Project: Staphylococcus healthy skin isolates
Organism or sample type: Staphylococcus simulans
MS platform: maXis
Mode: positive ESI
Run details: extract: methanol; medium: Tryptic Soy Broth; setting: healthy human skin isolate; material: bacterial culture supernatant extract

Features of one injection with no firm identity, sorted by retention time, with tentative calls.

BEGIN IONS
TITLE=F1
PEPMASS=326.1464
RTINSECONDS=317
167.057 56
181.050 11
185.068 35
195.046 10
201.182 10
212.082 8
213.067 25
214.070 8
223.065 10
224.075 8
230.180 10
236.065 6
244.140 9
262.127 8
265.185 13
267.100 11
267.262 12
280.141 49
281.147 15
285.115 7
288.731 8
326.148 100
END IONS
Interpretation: C18H20N3O3+; most likely C18H19N3O3 as [M+H]+. No structure assigned. This scan alone may not settle the call.
Peaks:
- 326.148: C18H20N3O3+ (precursor)
- 280.141: C17H18N3O+
- 267.100: C17H15O3+
- 213.067: C12H9N2O2+
- 212.082: C12H10N3O+
- 195.046: C13H7O2+

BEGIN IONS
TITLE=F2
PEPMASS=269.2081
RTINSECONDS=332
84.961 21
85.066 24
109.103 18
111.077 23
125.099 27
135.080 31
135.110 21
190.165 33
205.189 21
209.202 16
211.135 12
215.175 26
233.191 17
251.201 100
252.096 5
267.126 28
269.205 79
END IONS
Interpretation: Neutral losses: 3 H2O to 215.175.

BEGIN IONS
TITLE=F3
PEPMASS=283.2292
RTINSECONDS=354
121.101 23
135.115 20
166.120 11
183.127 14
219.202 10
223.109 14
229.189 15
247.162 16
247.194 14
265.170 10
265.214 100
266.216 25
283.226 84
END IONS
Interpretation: Formula candidates: C17H31O3+ 0.19.

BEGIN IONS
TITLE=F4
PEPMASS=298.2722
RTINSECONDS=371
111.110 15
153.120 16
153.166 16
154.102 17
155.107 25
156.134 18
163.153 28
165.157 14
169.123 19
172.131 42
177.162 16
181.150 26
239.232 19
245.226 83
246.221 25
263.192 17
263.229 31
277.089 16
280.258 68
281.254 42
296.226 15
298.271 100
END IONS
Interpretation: The ion is C18H36NO2+. Some main peaks are unassigned, so the spectrum may be mixed.

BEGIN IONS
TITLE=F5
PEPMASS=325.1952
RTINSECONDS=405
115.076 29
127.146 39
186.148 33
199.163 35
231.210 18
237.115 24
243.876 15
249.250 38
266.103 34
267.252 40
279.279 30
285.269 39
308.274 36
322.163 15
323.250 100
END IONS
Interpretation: The ion is C16H30NaO5+. This ion alone may not settle the call.

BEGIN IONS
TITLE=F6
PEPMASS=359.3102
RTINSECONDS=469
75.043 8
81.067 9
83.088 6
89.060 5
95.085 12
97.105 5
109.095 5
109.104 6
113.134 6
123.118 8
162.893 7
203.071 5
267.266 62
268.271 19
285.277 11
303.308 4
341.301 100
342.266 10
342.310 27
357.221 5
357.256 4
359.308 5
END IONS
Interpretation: Probably MG 18:0, C21H42O4, as [M+H]+.
Peaks:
- 341.301: C21H41O3+
- 285.277: C18H37O2+
- 267.266: C18H35O+
- 123.118: C9H15+
- 113.134: C8H17+
- 95.085: C7H11+
- 75.043: C3H7O2+
